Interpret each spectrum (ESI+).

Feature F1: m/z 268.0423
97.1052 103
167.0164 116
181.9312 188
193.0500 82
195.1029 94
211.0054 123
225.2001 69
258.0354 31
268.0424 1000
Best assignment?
Ion formula C10H12FNNaO3S+; adduct and structure open. Another ion of the same compound would help confirm this. Eluted at 3.5 min.

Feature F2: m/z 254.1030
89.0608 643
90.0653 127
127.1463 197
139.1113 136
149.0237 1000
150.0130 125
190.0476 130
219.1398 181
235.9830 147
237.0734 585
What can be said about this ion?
Best ion formula, uncertain: C12H16NO5+. This scan alone may not settle the call. Eluted at 3.5 min.

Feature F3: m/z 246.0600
103.0548 23
120.0815 33
131.0598 83
162.0908 47 = C10H12NO+ from *c1ccc(CCNC(C)=O)cc1
167.0165 517
168.0212 38
184.0413 100
185.0268 34 = C8H9O3S+ (loss of C2H4FN)
187.0224 76 = C8H8FO2S+ from *CCc1ccc(S(=O)(=O)F)cc1
204.0503 25
226.0538 348 = C10H12NO3S+ (loss of HF)
227.0547 28
244.0637 470
246.0598 1000 = C10H13FNO3S+ precursor
What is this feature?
Likely 4-(2-acetamidoethyl)benzenesulfonyl fluoride, CC(=O)NCCc1ccc(S(=O)(=O)F)cc1 (C10H12FNO3S, [M+H]+). Likely class: Benzene and substituted derivatives. Eluted at 3.6 min.
Candidates for C10H12FNO3S [M+H]+, with the chance of each: 4-(2-acetamidoethyl)benzenesulfonyl fluoride, CC(=O)NCCc1ccc(S(=O)(=O)F)cc1, p=0.72; other, p=0.28

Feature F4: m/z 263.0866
131.0620 51 = C5H8FN2O+
166.0326 67
167.0173 136 = C5H8FO3S+ (loss of C5H8N2)
184.0388 69
187.0236 43
226.0535 151
244.0653 195
246.0598 1000 = C10H13FNO3S+ (loss of NH3)
247.0633 218
Annotation?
Likely 4-(2-acetamidoethyl)benzenesulfonyl fluoride, CC(=O)NCCc1ccc(S(=O)(=O)F)cc1 (C10H12FNO3S, [M+NH4]+). Eluted at 3.6 min.
Candidates for C10H12FNO3S [M+NH4]+, with the chance of each: 4-(2-acetamidoethyl)benzenesulfonyl fluoride, CC(=O)NCCc1ccc(S(=O)(=O)F)cc1, p=0.73; other, p=0.27

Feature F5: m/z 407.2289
163.0704 548 = C5H11N2O4+
177.0898 745
207.0998 1000
208.0992 153
239.1360 174
253.1385 246 = C9H21N2O6+
269.1357 721 = C9H21N2O7+
283.1499 795 = C10H23N2O7+
284.1606 168 = C13H22N3O4+
313.1644 254 = C14H23N3O5+•
315.1874 148 = C10H27N4O7+ (loss of C5H4N2)
345.1852 871
359.2028 151 = C14H27N6O5+ (loss of CH4O2)
363.1954 206
Which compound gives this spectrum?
Best ion formula, uncertain: C15H31N6O7+. Eluted at 3.6 min.
Candidates for C15H30N6O7 [M+H]+, with the chance of each: COCOCN(COC)c1nc(N(CO)COC)nc(N(COC)COC)n1, p=0.26; other, p=0.74

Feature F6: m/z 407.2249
163.0749 394 = C10H11O2+
164.0764 178
177.0876 610
207.0996 532 = C8H11N6O+
239.1230 517 = C8H19N2O6+
269.1317 248
283.1550 608
293.9922 206
313.1619 428 = C12H21N6O4+ (loss of C3H10O3)
315.1793 443
323.2138 182
345.1862 1000 = C13H25N6O5+ (loss of C2H6O2)
346.1960 216
405.0941 186
What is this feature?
Best ion formula, uncertain: C15H31N6O7+. Eluted at 3.7 min.
Candidates for C15H30N6O7 [M+H]+, with the chance of each: COCOCN(COC)c1nc(N(CO)COC)nc(N(COC)COC)n1, p=0.26; other, p=0.74

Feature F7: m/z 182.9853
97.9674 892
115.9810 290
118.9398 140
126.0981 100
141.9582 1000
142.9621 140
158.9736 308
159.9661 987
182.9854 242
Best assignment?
Reads as inorganic or metal-containing ion. Eluted at 3.7 min.

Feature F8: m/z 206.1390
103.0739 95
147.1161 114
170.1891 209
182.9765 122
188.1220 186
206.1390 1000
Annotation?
Best ion formula, uncertain: C9H20NO4+. This scan alone may not settle the call. Eluted at 3.7 min.

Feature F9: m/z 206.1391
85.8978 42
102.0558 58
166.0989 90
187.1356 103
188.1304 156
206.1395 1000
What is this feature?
Ion C9H20NO4+, likely [M+H]+ of C9H19NO4; structure open. Eluted at 3.8 min.

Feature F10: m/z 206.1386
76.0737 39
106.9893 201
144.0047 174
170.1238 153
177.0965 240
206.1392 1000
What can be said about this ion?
Best ion formula, uncertain: C9H20NO4+. This scan alone may not settle the call. Eluted at 3.8 min.

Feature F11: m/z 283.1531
177.0885 1000 = C7H9N6+
178.0888 137
181.9424 45
191.1052 42
207.0607 76
207.0996 792 = C8H11N6O+ (loss of C3H8O2)
208.1060 76
247.1278 48
253.1885 49
283.1489 205 = C11H19N6O3+ precursor
Identity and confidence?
Best ion formula, uncertain: C11H19N6O3+. May be an in-source fragment. Eluted at 3.9 min.

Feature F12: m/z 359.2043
177.0873 751
178.0987 50
207.0986 1000 = C7H15N2O5+
208.1010 74
283.1501 669 = C11H19N6O3+ (loss of C3H8O2)
284.1544 141
Identity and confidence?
Ion formula C14H27N6O5+; adduct and structure open. Eluted at 4.0 min.
Candidates for C14H28N6O6 [M+H-H2O]+, with the chance of each: COCN(CO)c1nc(N(COC)COC)nc(N(COC)COC)n1, p=0.30; other, p=0.70

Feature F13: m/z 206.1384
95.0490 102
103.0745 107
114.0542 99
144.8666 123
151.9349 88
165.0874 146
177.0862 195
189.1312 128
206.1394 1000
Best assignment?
Best ion formula, uncertain: C9H20NO4+. This scan alone may not settle the call. Eluted at 4.0 min.

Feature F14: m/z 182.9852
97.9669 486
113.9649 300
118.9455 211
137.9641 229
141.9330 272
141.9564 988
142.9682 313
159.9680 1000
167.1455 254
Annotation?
Reads as inorganic or metal-containing ion. Eluted at 4.0 min.

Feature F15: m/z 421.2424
177.0881 719 = C7H9N6+
178.0896 75
191.1069 48 = C12H15O2+
207.0976 739
208.0983 97
253.1399 49 = C9H21N2O6+
283.1523 1000
284.1549 193
329.1918 120 = C13H25N6O4+ (loss of C3H8O3)
359.2047 509 = C14H27N6O5+ from *CN(COC)c1nc(N(COC)COC)nc(N(COC)COC)n1
360.2021 82
Annotation?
Likely COCOCN(COC)c1nc(N(COC)COC)nc(N(COC)COC)n1 (C16H32N6O7, [M+H]+). Eluted at 4.0 min.
Candidates for C16H32N6O7 [M+H]+, with the chance of each: COCOCN(COC)c1nc(N(COC)COC)nc(N(COC)COC)n1, p=0.73; other, p=0.27

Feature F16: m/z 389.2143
177.0883 970 = C7H9N6+
178.0916 147
190.0016 45
193.1209 44
194.1295 53 = C10H16N3O+
207.0992 1000 = C8H11N6O+
207.1456 61 = C7H19N4O3+
208.1022 80
253.1372 52
283.1515 936 = C11H19N6O3+
284.1523 224
329.1955 80
359.2033 123 = C14H27N6O5+ (loss of CH2O)
Which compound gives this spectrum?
Ion C15H29N6O6+, likely [M+H]+ of C15H28N6O6; structure open. Eluted at 4.1 min.
Candidates for C15H28N6O6 [M+H]+, with the chance of each: COCN(COC)c1nc(N(COC)COC)nc(N2COC(C)OC2)n1, p=0.09; COCN(CC=O)c1nc(N(COC)COC)nc(N(COC)COC)n1, p=0.06; other, p=0.85

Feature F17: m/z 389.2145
97.0632 157
105.0361 171
149.0272 206
177.0898 581
178.0896 155
207.0974 1000
261.1127 229
267.1699 162
283.1468 715
296.8255 236
296.9206 259
312.1830 188
330.1892 178 = C14H26N4O5+•
333.0961 174
Best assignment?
Best ion formula, uncertain: C15H29N6O6+. This scan alone may not settle the call. Eluted at 4.1 min.

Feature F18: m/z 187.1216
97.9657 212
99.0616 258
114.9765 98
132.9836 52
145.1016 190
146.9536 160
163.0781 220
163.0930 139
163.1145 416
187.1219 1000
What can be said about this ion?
Ion formula C10H16N2Na+; adduct and structure open. Another ion of the same compound would help confirm this. Eluted at 4.1 min.

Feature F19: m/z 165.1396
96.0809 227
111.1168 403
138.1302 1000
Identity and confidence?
Ion C10H17N2+, likely [M+H]+ of C10H16N2; structure open. Much of the strong signal is not assigned to this ion. Eluted at 4.1 min.

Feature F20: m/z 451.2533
177.0884 551 = C7H9N6+
193.1197 49 = C8H13N6+
207.0988 675
208.1001 86
253.1410 162 = C12H19N3O3+•
267.1179 122 = C9H19N2O7+
283.1515 1000 = C10H23N2O7+
284.1546 104
329.1941 323 = C13H25N6O4+
359.2028 890 = C14H27N6O5+ (loss of C3H8O3)
360.2072 235
361.2055 49
377.2112 119
389.2156 73 = C15H29N6O6+ (loss of C2H6O2)
Which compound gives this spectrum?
Best ion formula, uncertain: C17H35N6O8+. Eluted at 4.2 min.
Candidates for C17H34N6O8 [M+H]+, with the chance of each: COCOCN(COC)c1nc(N(COC)COC)nc(N(COC)COCOC)n1, p=0.17; other, p=0.83

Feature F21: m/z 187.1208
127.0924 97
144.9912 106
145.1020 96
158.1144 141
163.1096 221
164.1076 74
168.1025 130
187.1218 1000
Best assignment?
Best ion formula, uncertain: C10H16N2Na+. Another ion of the same compound would help confirm this. Eluted at 4.2 min.

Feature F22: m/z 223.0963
141.9303 98
142.9730 109
149.0229 1000 = C8H5O3+ (loss of C4H10O)
149.8472 46
200.9689 73
What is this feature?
[M+H]+ of C12H14O4; best candidate, uncertain: Diethyl phthalate, CCOC(=O)c1ccccc1C(=O)OCC. Eluted at 4.2 min.
Candidates for C12H14O4 [M+H]+, with the chance of each: Diethyl phthalate, CCOC(=O)c1ccccc1C(=O)OCC, p=0.56; Monobutyl phthalate, CCCCOC(=O)c1ccccc1C(=O)O, p=0.15; other, p=0.29

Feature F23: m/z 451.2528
96.0564 56 = C4H6N3+
177.0858 250
207.1000 840
253.1411 75
283.1523 1000
284.1479 125 = C14H22NO5+
301.1578 50
319.1336 65 = C10H19N6O6+
329.1950 121
330.1848 93
359.2038 860 = C14H27N6O5+ (loss of C3H8O3)
360.2054 111
361.1948 49
377.2095 51
Which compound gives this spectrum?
Best ion formula, uncertain: C17H35N6O8+. Eluted at 4.2 min.
Candidates for C17H34N6O8 [M+H]+, with the chance of each: COCOCN(COC)c1nc(N(COC)COC)nc(N(COC)COCOC)n1, p=0.16; other, p=0.84

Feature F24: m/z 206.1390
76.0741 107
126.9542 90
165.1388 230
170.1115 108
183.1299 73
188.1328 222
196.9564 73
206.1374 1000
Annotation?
Ion formula C9H20NO4+; adduct and structure open. Eluted at 4.2 min.

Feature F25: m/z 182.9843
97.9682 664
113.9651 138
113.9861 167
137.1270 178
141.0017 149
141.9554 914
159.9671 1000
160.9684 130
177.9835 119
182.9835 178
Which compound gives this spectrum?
Reads as inorganic or metal-containing ion. Eluted at 4.3 min.

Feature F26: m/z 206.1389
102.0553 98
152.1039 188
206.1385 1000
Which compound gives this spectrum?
Ion formula C9H20NO4+; adduct and structure open. This scan alone may not settle the call. Eluted at 4.3 min.

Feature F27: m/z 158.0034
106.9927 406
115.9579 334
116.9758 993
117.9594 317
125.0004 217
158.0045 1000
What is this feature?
Reads as inorganic or metal-containing ion. This scan alone may not settle the call. Eluted at 4.4 min.

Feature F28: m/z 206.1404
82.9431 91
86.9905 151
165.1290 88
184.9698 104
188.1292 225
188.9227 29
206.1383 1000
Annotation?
Ion formula C9H20NO4+; adduct and structure open. This scan alone may not settle the call. Eluted at 4.4 min.

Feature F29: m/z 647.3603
163.0726 348 = C6H7N6+
177.0868 436 = C6H13N2O4+
207.0984 526
225.1073 248 = C7H17N2O6+
239.1282 168
283.1494 359
284.1551 155
359.2055 365
521.2715 211 = C22H35N9O6+•
583.3066 523 = C22H39N12O7+ (loss of C2H8O2)
585.3203 188 = C22H41N12O7+ (loss of C2H6O2)
597.3138 158
615.3310 1000 = C23H43N12O8+ (loss of CH4O)
616.3358 338
What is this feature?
[M+H]+ of C24H46N12O9; best candidate, uncertain: COCN(COC)c1nc(NCOCNc2nc(N(COC)COC)nc(N(COC)COC)n2)nc(N(COC)COC)n1. This scan alone may not settle the call. Eluted at 4.4 min.
Candidates for C24H46N12O9 [M+H]+, with the chance of each: COCN(COC)c1nc(NCOCNc2nc(N(COC)COC)nc(N(COC)COC)n2)nc(N(COC)COC)n1, p=0.51; other, p=0.49

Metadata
Species: Homo sapiens
Acquired on: maXis
Dentition stage: Mixed
Clinical group: healthy, caries free
Material: saliva
Method: C18 reverse phase, ESI positive, maXis
Extract: methanol-water (4:1)
Dataset: Children Saliva
